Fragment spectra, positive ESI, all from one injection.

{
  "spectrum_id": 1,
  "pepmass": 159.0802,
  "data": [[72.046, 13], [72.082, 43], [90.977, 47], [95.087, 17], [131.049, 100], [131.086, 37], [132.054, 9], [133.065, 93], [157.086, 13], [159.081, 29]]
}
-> Likely formula C11H10O ([M+H]+, ion C11H11O+). Estimated probability 0.72. Retention 3.7 min.
Assigned peaks: 159.081 = precursor; 133.065 = C9H9O+; 131.086 = C10H11+; 131.049 = C9H7O+
Structure candidates, most likely first: Ethyl cinnamate, CCOC(=O)C=Cc1ccccc1 as [M+H-H2O]+ (7%); 5-prop-2-enyl-1-benzofuran, C=CCc1ccc2occc2c1 as [M+H]+ (6%); 6-prop-2-enyl-1-benzofuran, C=CCc1ccc2ccoc2c1 as [M+H]+ (6%); something else (81%)

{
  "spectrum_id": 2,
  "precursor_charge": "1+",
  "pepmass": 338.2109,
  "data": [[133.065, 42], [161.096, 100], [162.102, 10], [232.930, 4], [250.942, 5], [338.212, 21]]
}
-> Ion formula probably C22H28NO2+. Estimated probability 0.57. Retention 7.4 min.
Assigned peaks: 338.212 = precursor; 161.096 = C11H13O+; 133.065 = C9H9O+

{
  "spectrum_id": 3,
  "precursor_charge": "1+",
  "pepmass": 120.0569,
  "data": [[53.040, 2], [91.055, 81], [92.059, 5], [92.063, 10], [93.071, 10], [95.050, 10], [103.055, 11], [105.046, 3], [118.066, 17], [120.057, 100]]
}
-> Neutral losses: CO to 92.063. Fragments with one fitting formula: 103.055 C8H7+, 91.055 C7H7+. Often a marker: 91.055 (benzyl or tropylium); isomers are possible. No formula scored well. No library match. Retention 2.8 min.

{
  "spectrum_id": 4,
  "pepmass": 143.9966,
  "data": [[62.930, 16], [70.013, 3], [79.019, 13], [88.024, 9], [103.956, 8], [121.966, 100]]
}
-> Reads as inorganic or metal-containing ion. Estimated probability 0.80. Retention 5.6 min.

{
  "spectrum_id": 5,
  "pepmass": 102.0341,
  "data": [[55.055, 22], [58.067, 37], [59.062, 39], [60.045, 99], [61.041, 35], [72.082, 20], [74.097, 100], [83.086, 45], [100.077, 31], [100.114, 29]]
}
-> No formula scored well. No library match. Retention 6.5 min.

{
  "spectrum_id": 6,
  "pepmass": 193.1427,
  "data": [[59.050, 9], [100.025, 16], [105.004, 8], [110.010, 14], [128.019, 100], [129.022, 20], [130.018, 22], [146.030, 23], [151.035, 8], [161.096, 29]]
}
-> Ion formula probably C12H18NO+. The selected precursor is its M+1 isotope peak. Retention 6.3 min.

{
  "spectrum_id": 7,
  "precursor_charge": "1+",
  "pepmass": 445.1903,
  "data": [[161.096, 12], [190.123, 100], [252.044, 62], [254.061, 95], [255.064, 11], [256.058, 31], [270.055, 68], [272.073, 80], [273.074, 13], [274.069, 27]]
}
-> Candidate ion formulas, none certain: C22H29N4O4S+ 0.20. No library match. Retention 2.8 min.

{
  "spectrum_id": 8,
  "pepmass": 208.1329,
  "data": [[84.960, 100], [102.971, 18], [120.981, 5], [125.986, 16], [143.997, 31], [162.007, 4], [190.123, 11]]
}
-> Ion formula probably C12H18NO2+. This spectrum alone may not be enough to confirm it. Some main peaks are unassigned, so the spectrum may be mixed. Retention 2.0 min.

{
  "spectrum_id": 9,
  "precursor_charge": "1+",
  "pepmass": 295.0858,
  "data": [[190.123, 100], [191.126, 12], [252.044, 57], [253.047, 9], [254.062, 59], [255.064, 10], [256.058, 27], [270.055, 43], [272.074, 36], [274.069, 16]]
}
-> Candidate ion formulas, none certain: C12H15N4O3S+ 0.13. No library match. Retention 2.8 min.

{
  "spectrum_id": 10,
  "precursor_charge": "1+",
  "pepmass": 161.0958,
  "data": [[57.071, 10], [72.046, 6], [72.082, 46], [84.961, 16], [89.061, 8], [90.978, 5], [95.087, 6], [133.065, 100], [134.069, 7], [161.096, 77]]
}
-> Ion formula probably C11H13O+. Possibly formed in the source. Estimated probability 0.62. Retention 4.7 min.
Assigned peaks: 161.096 = precursor; 133.065 = C9H9O+; 95.087 = C7H11+; 57.071 = C4H9+

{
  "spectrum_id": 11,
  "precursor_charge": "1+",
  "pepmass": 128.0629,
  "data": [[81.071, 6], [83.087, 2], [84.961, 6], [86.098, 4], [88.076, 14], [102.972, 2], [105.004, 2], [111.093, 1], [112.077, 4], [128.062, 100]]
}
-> No formula scored well. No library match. Retention 2.8 min.

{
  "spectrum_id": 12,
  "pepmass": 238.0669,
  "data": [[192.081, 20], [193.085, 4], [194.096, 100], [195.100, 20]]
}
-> Candidate ion formulas, none certain: C15H12NS+ 0.09. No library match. Retention 7.6 min.

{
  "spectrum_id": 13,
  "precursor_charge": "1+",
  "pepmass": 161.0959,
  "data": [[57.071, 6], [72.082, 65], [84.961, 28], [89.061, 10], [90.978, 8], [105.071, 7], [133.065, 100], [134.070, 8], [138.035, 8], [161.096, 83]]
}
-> Ion formula probably C11H13O+. Possibly formed in the source. Retention 5.3 min.

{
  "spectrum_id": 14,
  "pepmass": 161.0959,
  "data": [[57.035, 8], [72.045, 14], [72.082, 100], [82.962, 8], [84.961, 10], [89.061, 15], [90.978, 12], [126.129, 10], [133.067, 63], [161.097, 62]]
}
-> Ion formula probably C11H13O+. Possibly formed in the source. Retention 7.8 min.

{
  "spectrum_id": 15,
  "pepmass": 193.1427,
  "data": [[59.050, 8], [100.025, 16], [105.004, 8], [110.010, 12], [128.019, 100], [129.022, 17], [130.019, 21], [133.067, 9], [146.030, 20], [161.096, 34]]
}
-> Ion formula probably C12H18NO+. The selected precursor is its M+1 isotope peak. Retention 5.7 min.

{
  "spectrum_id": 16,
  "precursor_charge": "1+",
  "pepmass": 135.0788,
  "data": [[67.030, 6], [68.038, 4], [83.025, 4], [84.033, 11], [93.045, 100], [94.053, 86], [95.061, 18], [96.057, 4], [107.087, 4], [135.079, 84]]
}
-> Fragments with one fitting formula: 95.061 C5H7N2+, 67.030 C3H3N2+. No formula scored well. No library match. Retention 0.4 min.

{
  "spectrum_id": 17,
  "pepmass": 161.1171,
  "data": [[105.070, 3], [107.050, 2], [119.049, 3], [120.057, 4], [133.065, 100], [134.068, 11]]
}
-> Ion formula probably C8H17O3+. Some main peaks are unassigned, so the spectrum may be mixed. Retention 2.8 min.

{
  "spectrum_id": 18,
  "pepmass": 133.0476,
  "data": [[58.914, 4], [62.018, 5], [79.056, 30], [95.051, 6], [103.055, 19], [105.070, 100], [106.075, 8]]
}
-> No formula scored well. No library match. Retention 2.8 min.

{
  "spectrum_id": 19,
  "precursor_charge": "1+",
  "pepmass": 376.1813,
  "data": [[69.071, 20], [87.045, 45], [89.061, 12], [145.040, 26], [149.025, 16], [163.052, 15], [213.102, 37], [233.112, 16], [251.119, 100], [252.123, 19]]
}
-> Fragments with one fitting formula: 89.061 C4H9O2+, 87.045 C4H7O2+, 69.071 C5H9+. No formula scored well. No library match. Retention 0.5 min.

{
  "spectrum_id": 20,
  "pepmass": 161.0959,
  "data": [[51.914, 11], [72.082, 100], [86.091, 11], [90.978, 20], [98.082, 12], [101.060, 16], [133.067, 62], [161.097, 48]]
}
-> Ion formula probably C11H13O+. Possibly formed in the source. Retention 8.7 min.

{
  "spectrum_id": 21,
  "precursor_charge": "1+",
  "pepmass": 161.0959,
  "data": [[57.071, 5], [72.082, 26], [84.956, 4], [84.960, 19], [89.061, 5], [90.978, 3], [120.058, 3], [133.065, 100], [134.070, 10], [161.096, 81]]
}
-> Ion formula probably C11H13O+. Possibly formed in the source. Estimated probability 0.60. Retention 3.8 min.
Assigned peaks: 161.096 = precursor; 133.065 = C9H9O+; 57.071 = C4H9+

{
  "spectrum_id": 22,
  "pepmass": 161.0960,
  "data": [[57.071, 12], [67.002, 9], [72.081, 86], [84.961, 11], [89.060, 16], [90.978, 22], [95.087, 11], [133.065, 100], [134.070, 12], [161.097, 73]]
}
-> Neutral losses: C2H4 to 133.065. Fragments with one fitting formula: 95.087 C7H11+, 57.071 C4H9+. No formula scored well. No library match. Retention 6.9 min.

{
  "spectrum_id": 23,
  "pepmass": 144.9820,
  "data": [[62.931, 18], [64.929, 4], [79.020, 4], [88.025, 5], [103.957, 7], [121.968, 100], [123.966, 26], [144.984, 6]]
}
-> Reads as inorganic or metal-containing ion. Estimated probability 0.80. Retention 6.8 min.

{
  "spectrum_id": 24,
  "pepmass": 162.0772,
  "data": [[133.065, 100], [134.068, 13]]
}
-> Likely formula C7H7N5 ([M+H]+, ion C7H8N5+). Retention 2.8 min.

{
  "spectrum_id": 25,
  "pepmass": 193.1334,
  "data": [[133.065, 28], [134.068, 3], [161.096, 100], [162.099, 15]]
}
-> Likely formula C11H16N2O ([M+H]+, ion C11H17N2O+). Retention 2.8 min.

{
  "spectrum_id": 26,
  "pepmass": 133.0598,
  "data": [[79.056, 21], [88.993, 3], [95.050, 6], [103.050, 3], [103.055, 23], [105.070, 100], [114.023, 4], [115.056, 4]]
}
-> No formula scored well. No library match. Retention 2.8 min.

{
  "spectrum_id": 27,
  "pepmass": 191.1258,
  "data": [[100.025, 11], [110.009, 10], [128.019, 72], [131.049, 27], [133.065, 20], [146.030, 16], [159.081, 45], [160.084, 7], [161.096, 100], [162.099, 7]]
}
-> Ion formula probably C9H19O4+. This spectrum alone may not be enough to confirm it. Some main peaks are unassigned, so the spectrum may be mixed. Retention 3.7 min.

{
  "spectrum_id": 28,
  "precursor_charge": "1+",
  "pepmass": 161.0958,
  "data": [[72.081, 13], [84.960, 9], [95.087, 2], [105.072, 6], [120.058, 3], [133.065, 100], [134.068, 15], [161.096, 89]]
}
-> Ion formula probably C11H13O+. Possibly formed in the source. Estimated probability 0.88. Retention 3.3 min.
Assigned peaks: 161.096 = precursor; 133.065 = C9H9O+; 105.072 = C8H9+

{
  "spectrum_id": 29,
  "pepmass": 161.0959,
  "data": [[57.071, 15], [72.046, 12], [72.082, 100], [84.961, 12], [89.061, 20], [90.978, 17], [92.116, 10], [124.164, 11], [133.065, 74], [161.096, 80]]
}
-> Neutral losses: C2H4 to 133.065. Fragments with one fitting formula: 57.071 C4H9+. No formula scored well. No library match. Retention 6.5 min.

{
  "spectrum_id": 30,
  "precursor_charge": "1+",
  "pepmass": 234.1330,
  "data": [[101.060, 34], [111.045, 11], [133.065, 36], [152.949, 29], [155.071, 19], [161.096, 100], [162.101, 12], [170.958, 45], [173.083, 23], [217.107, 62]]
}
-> The ion is C10H20NO5+. A better scan would help confirm this. Some main peaks are unassigned, so the spectrum may be mixed. Retention 3.0 min.

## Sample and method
Organism listed for the study: Law enforcement seizures, Powder
Study design: Forty-two seized new psychoactive substance powders were dissolved in methanol and analysed by LC-HRMS to test spectrum-based screening against a crowd-sourced consensus fragment library. Each sample is a different compound, so there are no experimental groups to compare.
Sample metadata: material: seized new psychoactive substance powder dissolved in methanol; extract: methanol
Study: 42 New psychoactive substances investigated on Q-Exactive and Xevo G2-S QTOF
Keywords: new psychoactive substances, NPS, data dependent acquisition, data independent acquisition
